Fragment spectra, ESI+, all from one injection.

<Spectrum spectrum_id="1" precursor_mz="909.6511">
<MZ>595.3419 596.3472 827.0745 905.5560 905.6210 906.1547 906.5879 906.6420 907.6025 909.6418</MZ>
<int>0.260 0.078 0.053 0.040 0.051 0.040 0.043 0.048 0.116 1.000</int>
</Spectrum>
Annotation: Ion formula probably C46H94NaO15+. This ion alone may not settle the call. Observed at 336 s.

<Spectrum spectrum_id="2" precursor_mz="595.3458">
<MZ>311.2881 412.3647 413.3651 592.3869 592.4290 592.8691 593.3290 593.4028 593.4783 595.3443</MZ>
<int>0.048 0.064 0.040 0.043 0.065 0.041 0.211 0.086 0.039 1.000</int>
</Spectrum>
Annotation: Ion formula probably C30H52NaO10+. This ion alone may not settle the call. Observed at 336 s.

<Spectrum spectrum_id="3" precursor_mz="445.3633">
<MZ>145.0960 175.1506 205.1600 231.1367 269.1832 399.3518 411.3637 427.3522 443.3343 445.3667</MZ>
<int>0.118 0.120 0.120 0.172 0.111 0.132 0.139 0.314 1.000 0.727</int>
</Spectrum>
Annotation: The ion is C29H49O3+. This scan alone may not settle the call. Observed at 337 s.

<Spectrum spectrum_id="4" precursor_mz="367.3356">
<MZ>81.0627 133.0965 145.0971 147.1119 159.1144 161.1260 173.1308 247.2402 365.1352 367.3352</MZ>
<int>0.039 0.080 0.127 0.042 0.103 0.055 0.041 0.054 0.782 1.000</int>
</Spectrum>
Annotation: The ion is C27H43+. Observed at 341 s.

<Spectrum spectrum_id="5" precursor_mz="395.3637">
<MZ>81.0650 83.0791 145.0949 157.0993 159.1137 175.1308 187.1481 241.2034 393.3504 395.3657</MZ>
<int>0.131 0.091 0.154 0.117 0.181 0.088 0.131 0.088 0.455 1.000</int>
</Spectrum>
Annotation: Ion formula probably C29H47+. This scan alone may not settle the call. Observed at 341 s.

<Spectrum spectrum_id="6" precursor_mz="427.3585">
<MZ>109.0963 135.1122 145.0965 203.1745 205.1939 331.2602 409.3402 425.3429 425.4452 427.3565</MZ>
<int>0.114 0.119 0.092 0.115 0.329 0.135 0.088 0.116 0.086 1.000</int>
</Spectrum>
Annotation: Ion formula probably C29H47O2+. Observed at 341 s.

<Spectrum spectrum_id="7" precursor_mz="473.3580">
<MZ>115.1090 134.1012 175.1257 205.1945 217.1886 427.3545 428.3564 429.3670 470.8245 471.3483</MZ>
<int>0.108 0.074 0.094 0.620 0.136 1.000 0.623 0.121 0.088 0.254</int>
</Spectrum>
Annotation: The ion is C30H49O4+. This scan alone may not settle the call. Observed at 342 s.
Annotated peaks: 205.1945: C15H25+ | 427.3545: C29H47O2+ (loss of CH2O2) | 429.3670: C29H49O2+ (loss of CO2)

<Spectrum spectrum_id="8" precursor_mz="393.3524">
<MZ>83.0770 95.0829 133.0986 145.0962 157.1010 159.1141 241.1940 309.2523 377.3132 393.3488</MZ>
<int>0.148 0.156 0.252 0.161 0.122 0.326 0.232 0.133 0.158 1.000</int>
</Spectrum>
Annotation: The ion is C29H45+. This scan alone may not settle the call. Observed at 344 s.

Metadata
Sample origin: Homo sapiens
Acquired on: maXis
Study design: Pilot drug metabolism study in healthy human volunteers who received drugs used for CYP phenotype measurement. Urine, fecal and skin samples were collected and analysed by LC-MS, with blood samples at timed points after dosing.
Run details: clinical group: healthy; material: skin
Data set: DrugMetabolism
Tags: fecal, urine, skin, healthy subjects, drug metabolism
